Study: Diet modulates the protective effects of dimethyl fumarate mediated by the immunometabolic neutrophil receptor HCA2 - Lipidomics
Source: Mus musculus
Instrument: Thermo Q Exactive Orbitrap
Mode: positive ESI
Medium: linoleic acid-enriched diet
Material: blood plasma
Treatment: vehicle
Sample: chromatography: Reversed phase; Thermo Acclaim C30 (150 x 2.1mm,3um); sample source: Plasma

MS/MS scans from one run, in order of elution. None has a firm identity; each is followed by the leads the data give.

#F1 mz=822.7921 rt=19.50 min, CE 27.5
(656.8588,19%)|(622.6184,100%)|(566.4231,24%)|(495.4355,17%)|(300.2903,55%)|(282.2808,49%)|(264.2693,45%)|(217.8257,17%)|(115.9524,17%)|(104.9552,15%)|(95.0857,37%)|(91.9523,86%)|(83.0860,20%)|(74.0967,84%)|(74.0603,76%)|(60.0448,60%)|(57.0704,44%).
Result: Ion formula probably C52H104NO5+. The spectrum may be mixed.
Candidates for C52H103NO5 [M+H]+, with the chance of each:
CCCCCCCCC(CCCCCCCC)OC(=O)CCCCCCCN(CCO)CCCCCCCC(=O)OC(CCCCCCCC)CCCCCCCC, p=0.18
none of these, p=0.82
Fragment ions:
57.0704 C4H9+
60.0448 C2H6NO+
74.0603 C3H8NO+
74.0967 C4H12N+
83.0860 C6H11+
95.0857 C7H11+
264.2693 C18H34N+
282.2808 C18H36NO+
300.2903 C18H38NO2+
622.6184 C40H80NO3+

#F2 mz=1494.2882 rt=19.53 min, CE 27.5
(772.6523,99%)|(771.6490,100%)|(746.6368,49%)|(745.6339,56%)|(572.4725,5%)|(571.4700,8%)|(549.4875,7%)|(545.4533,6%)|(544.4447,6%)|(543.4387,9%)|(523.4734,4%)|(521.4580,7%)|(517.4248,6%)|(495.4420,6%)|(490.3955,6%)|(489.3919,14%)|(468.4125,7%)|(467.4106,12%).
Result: Ion formula probably C94H173O12+. Another ion of the same compound would help confirm this. Much of the strong signal is not assigned to this ion.

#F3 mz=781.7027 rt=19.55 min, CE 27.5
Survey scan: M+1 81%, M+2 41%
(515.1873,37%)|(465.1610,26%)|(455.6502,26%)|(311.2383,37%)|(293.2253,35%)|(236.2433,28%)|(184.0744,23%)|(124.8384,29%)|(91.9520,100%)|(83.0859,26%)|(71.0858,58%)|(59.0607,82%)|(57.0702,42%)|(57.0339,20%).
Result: By mass alone: 83.0859 C6H11+, 71.0858 C5H11+, 59.0607 C2H7N2+, 57.0702 C4H9+, 57.0339 C3H5O+.

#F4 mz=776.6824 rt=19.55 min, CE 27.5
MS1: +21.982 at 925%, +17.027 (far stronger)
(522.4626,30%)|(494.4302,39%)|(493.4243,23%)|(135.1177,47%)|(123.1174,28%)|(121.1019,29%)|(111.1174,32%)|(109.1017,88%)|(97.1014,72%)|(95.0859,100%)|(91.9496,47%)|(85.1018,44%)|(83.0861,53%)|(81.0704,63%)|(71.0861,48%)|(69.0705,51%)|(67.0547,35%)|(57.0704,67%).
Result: Ion formula probably C49H91O6+.

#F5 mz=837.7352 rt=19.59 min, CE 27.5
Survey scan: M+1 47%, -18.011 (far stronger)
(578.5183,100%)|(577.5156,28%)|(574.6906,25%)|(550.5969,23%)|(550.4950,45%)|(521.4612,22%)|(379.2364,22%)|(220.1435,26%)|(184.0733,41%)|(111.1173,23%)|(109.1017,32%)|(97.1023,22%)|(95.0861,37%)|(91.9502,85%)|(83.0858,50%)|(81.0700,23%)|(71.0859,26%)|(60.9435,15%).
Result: By mass alone: 111.1173 C8H15+, 109.1017 C8H13+, 97.1023 C7H13+, 95.0861 C7H11+, 83.0858 C6H11+, 81.0700 C6H9+, 71.0859 C5H11+.

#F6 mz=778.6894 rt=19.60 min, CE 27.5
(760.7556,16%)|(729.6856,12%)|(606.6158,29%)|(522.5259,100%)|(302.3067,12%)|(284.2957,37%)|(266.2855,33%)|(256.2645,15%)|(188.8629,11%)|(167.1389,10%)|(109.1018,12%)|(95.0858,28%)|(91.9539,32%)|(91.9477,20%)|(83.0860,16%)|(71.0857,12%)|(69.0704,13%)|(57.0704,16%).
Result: By mass alone: 109.1018 C8H13+, 95.0858 C7H11+, 83.0860 C6H11+, 71.0857 C5H11+, 69.0704 C5H9+, 57.0704 C4H9+. The spectrum may be mixed.

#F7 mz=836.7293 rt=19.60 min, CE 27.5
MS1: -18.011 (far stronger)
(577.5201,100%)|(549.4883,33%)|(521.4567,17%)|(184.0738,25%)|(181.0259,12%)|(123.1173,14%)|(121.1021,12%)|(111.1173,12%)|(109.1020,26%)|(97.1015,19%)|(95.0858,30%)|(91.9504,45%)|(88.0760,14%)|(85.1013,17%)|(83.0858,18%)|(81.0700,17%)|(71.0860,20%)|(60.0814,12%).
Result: By mass alone: 123.1173 C9H15+, 121.1021 C9H13+, 111.1173 C8H15+, 109.1020 C8H13+, 97.1015 C7H13+, 95.0858 C7H11+, 88.0760 C4H10NO+, 85.1013 C6H13+, 83.0858 C6H11+, 81.0700 C6H9+, 71.0860 C5H11+, 60.0814 C3H10N+.

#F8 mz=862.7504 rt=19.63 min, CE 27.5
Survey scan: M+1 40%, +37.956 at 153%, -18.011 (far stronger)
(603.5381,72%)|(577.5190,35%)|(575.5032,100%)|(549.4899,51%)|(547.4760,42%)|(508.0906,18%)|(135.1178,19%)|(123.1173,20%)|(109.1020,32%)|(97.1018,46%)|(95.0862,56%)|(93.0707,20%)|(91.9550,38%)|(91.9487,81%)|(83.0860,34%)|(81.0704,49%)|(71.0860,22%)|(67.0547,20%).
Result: Ion formula probably C53H100NO7+.
Fragment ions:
67.0547 C5H7+
71.0860 C5H11+
81.0704 C6H9+
83.0860 C6H11+
93.0707 C7H9+
95.0862 C7H11+
97.1018 C7H13+
109.1020 C8H13+
123.1173 C9H15+
135.1178 C10H15+
547.4760 C35H63O4+
549.4899 C35H65O4+
575.5032 C37H67O4+
577.5190 C37H69O4+
603.5381 C39H71O4+
